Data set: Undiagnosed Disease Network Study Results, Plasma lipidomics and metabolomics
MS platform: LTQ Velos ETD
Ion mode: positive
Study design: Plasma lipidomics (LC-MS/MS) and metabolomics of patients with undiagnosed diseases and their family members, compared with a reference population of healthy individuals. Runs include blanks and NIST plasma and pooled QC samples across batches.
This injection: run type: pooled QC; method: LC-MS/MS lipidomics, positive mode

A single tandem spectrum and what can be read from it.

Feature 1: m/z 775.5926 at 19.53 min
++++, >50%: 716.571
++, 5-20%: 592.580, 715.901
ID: Probably PC 34:2, C42H80NO8P, as [M+NH4]+. This scan alone may not settle the call. Estimated probability 0.74.
